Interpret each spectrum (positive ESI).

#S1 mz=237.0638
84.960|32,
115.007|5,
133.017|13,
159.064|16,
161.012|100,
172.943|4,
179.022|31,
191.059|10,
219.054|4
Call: Likely calcium adduct ion: CaC7H17O6+. tR 33 s.

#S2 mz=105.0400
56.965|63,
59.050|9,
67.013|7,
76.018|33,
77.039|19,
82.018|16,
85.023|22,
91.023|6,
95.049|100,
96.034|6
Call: No confident formula. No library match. tR 61 s.

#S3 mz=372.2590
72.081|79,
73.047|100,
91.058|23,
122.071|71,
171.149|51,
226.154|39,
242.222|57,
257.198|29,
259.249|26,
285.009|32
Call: Small ions: 122.071 C6H8N3+, 72.081 C4H10N+. No confident formula. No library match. tR 80 s.

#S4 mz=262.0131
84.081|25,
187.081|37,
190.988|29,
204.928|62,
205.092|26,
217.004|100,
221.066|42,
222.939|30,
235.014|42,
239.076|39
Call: No confident formula. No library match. tR 71 s.

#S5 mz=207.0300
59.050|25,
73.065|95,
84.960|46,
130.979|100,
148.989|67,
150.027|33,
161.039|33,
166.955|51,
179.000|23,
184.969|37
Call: Likely iron adduct ion: FeC6H15O4+. tR 59 s.

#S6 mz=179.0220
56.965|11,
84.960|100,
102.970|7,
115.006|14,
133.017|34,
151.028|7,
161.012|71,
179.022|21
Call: Likely calcium adduct ion: CaC5H10NO2Na+. tR 73 s.

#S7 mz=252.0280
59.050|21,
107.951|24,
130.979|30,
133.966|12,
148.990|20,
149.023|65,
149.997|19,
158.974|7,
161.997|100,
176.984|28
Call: Small ions: 59.050 C3H7O+. No confident formula. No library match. tR 62 s.

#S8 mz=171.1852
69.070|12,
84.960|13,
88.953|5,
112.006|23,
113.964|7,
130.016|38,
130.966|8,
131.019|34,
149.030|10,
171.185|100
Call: Small ions: 69.070 C5H9+. No confident formula. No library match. tR 68 s.

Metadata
The study covers: Bacteria, Fungi
Acquired on: Q Exactive Plus
Setting: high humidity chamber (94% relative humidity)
Material: building material coupon swab
Title: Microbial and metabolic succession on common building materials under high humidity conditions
Keywords: metabolomics, built environment
